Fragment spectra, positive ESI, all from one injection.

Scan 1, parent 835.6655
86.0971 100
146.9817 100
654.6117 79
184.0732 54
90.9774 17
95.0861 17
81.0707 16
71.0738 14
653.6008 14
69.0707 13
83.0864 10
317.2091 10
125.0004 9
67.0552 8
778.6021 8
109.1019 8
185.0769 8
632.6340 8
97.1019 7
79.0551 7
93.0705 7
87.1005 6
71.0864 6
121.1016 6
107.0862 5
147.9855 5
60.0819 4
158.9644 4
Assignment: Tentative composition C47H93N2NaO6P+. Eluted at 21.7 min.
Fragment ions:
m/z 632.6340 C40H83NNaO2+
m/z 109.1019 C8H13+
m/z 107.0862 C8H11+
m/z 97.1019 C7H13+
m/z 95.0861 C7H11+
m/z 93.0705 C7H9+
m/z 86.0971 C5H12N+
m/z 83.0864 C6H11+
m/z 81.0707 C6H9+
m/z 79.0551 C6H7+
m/z 71.0864 C5H11+
m/z 69.0707 C5H9+
m/z 67.0552 C5H7+
m/z 60.0819 C3H10N+

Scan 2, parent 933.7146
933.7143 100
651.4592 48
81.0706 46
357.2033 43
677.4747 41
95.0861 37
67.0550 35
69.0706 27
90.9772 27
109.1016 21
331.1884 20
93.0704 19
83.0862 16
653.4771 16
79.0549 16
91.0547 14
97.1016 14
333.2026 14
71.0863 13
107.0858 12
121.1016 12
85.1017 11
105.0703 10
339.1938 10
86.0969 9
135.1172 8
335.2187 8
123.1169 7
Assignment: Low-mass fragments fit 109.1016 C8H13+, 107.0858 C8H11+, 105.0703 C8H9+, 97.1016 C7H13+, 95.0861 C7H11+, 93.0704 C7H9+, 91.0547 C7H7+, 86.0969 C5H12N+, 85.1017 C6H13+, 83.0862 C6H11+, 81.0706 C6H9+, 79.0549 C6H7+, 71.0863 C5H11+, 69.0706 C5H9+, 67.0550 C5H7+. Often a marker: 91.0547 (benzyl or tropylium), 86.0969 (leucine or isoleucine immonium); isomers are possible. Eluted at 21.9 min.

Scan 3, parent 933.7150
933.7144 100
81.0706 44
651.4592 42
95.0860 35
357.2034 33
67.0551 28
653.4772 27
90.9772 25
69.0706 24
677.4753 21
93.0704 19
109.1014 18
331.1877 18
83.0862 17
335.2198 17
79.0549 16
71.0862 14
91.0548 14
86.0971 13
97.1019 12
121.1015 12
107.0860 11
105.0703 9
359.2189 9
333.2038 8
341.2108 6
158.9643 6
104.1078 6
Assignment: Low-mass fragments fit 109.1014 C8H13+, 107.0860 C8H11+, 105.0703 C8H9+, 104.1078 C5H14NO+, 97.1019 C7H13+, 95.0860 C7H11+, 93.0704 C7H9+, 91.0548 C7H7+, 86.0971 C5H12N+, 83.0862 C6H11+, 81.0706 C6H9+, 79.0549 C6H7+, 71.0862 C5H11+, 69.0706 C5H9+. Often a marker: 91.0548 (benzyl or tropylium); isomers are possible. Eluted at 21.8 min.

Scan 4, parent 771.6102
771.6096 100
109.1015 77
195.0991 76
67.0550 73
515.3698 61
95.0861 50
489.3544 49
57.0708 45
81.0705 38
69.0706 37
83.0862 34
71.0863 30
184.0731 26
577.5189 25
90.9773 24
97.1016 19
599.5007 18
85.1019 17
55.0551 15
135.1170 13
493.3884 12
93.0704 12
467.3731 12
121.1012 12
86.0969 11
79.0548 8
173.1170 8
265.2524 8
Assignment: Low-mass fragments fit 109.1015 C8H13+, 97.1016 C7H13+, 95.0861 C7H11+, 93.0704 C7H9+, 86.0969 C5H12N+, 85.1019 C6H13+, 83.0862 C6H11+, 81.0705 C6H9+, 79.0548 C6H7+, 71.0863 C5H11+, 69.0706 C5H9+, 67.0550 C5H7+. Eluted at 21.9 min.

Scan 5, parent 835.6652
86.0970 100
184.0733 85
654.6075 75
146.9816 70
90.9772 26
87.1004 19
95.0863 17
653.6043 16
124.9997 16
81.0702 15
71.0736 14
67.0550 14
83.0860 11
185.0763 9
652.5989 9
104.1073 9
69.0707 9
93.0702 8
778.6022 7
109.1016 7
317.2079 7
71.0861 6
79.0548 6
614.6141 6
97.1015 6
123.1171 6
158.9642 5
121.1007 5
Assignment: Low-mass fragments fit 109.1016 C8H13+, 104.1073 C5H14NO+, 97.1015 C7H13+, 95.0863 C7H11+, 93.0702 C7H9+, 86.0970 C5H12N+, 83.0860 C6H11+, 81.0702 C6H9+, 79.0548 C6H7+, 71.0861 C5H11+. Eluted at 21.5 min.

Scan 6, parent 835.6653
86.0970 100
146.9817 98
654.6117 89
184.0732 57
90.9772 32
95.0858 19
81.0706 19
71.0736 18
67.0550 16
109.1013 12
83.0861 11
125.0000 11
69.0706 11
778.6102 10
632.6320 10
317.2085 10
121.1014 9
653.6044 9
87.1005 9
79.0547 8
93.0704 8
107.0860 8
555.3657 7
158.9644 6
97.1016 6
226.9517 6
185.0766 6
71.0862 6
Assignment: Low-mass fragments fit 109.1013 C8H13+, 107.0860 C8H11+, 97.1016 C7H13+, 95.0858 C7H11+, 93.0704 C7H9+, 86.0970 C5H12N+, 83.0861 C6H11+, 81.0706 C6H9+, 79.0547 C6H7+, 71.0862 C5H11+, 69.0706 C5H9+. Eluted at 21.8 min.

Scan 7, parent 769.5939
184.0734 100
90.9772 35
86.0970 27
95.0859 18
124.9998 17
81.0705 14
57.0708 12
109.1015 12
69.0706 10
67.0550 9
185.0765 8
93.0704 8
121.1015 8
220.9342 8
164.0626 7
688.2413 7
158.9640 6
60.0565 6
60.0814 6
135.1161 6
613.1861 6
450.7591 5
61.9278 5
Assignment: Low-mass fragments fit 109.1015 C8H13+, 95.0859 C7H11+, 93.0704 C7H9+, 86.0970 C5H12N+, 81.0705 C6H9+, 69.0706 C5H9+, 67.0550 C5H7+, 60.0814 C3H10N+. Eluted at 21.6 min.

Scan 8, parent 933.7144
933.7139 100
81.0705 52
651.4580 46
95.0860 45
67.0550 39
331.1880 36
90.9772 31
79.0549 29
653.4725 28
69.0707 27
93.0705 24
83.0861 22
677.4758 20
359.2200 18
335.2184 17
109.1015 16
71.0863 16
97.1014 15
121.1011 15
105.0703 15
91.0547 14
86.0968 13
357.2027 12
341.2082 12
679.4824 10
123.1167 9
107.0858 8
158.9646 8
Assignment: Low-mass fragments fit 109.1015 C8H13+, 107.0858 C8H11+, 105.0703 C8H9+, 97.1014 C7H13+, 95.0860 C7H11+, 93.0705 C7H9+, 91.0547 C7H7+, 86.0968 C5H12N+, 83.0861 C6H11+, 81.0705 C6H9+, 79.0549 C6H7+, 71.0863 C5H11+, 67.0550 C5H7+. Often a marker: 91.0547 (benzyl or tropylium), 86.0968 (leucine or isoleucine immonium); isomers are possible. Eluted at 21.6 min.

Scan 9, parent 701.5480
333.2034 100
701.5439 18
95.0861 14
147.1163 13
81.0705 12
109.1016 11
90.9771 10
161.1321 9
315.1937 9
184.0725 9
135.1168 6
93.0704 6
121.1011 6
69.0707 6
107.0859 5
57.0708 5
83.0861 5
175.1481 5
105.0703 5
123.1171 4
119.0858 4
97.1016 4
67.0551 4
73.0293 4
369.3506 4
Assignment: Tentative composition C45H74NaO4+. Eluted at 21.9 min.

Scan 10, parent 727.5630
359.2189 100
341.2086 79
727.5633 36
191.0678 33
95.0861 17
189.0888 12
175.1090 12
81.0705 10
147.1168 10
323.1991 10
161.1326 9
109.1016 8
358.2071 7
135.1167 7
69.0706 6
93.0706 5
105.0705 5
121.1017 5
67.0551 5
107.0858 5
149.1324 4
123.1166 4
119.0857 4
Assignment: Tentative composition C47H76NaO4+. Eluted at 21.6 min.

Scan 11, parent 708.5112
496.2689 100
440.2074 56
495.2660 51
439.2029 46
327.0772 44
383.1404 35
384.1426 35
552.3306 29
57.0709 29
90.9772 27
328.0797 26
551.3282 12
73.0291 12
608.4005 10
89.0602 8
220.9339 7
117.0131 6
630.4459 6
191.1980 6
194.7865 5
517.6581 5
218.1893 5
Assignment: Low-mass fragments fit 89.0602 C4H9O2+, 73.0291 C3H5O2+. Eluted at 21.8 min.

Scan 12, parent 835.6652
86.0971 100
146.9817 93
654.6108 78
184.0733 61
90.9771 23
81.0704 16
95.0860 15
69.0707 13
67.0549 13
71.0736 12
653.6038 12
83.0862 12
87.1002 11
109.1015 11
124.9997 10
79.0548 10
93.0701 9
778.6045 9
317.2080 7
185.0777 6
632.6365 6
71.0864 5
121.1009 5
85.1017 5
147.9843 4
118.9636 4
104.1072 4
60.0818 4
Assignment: Tentative composition C47H93N2NaO6P+. Eluted at 21.6 min.
Fragment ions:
m/z 632.6365 C42H82NO2+
m/z 109.1015 C8H13+
m/z 104.1072 C5H14NO+
m/z 95.0860 C7H11+
m/z 93.0701 C7H9+
m/z 86.0971 C5H12N+
m/z 85.1017 C6H13+
m/z 83.0862 C6H11+
m/z 81.0704 C6H9+
m/z 79.0548 C6H7+
m/z 71.0864 C5H11+
m/z 69.0707 C5H9+
m/z 67.0549 C5H7+
m/z 60.0818 C3H10N+

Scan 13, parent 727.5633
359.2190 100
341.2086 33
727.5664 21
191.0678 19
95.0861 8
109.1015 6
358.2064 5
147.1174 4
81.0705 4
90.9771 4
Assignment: Tentative composition C47H76NaO4+. Eluted at 21.8 min.

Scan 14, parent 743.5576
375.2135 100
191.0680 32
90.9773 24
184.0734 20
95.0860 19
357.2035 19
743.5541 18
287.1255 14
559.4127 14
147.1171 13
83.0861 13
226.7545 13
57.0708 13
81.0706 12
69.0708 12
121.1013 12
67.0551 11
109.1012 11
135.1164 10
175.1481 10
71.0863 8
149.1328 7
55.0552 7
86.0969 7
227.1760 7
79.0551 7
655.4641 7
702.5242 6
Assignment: The ion is C42H80O8P+. This ion alone may not settle the call. Eluted at 21.7 min.

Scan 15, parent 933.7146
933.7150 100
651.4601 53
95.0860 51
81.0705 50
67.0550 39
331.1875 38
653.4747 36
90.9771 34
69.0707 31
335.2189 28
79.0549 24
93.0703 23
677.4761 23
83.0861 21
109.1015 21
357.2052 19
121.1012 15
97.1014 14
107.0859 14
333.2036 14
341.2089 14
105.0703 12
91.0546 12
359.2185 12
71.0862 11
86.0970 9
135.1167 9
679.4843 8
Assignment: Low-mass fragments fit 109.1015 C8H13+, 107.0859 C8H11+, 105.0703 C8H9+, 97.1014 C7H13+, 95.0860 C7H11+, 93.0703 C7H9+, 91.0546 C7H7+, 86.0970 C5H12N+, 83.0861 C6H11+, 81.0705 C6H9+, 79.0549 C6H7+, 71.0862 C5H11+, 67.0550 C5H7+. Often a marker: 91.0546 (benzyl or tropylium), 86.0970 (leucine or isoleucine immonium); isomers are possible. Eluted at 21.7 min.

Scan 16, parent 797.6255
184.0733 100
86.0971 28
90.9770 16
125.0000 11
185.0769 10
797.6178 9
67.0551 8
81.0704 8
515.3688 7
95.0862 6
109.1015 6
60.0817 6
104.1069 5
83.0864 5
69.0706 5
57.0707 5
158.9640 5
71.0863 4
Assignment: Low-mass fragments fit 109.1015 C8H13+, 104.1069 C5H14NO+, 95.0862 C7H11+, 86.0971 C5H12N+, 81.0704 C6H9+. Eluted at 21.9 min.

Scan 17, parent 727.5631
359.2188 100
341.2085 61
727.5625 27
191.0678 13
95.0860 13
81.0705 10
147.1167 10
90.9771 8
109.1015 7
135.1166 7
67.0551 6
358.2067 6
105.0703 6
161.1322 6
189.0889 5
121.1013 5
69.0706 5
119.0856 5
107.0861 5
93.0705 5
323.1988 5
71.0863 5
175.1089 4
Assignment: Tentative composition C47H76NaO4+. Eluted at 21.6 min.

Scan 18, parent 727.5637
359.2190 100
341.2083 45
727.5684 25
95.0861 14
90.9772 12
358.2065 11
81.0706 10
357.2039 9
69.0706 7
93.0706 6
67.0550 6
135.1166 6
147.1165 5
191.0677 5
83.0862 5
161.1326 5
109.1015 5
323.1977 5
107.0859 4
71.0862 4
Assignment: Tentative composition C47H76NaO4+. Eluted at 21.8 min.

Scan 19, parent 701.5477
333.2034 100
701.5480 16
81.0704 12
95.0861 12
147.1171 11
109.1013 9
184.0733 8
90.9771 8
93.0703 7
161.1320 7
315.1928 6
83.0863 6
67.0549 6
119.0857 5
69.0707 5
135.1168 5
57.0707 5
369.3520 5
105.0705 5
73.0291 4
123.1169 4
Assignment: Tentative composition C45H74NaO4+. Eluted at 21.8 min.

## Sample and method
Organism listed for the study: Homo sapiens
Acquired on: Q Exactive Plus
Study: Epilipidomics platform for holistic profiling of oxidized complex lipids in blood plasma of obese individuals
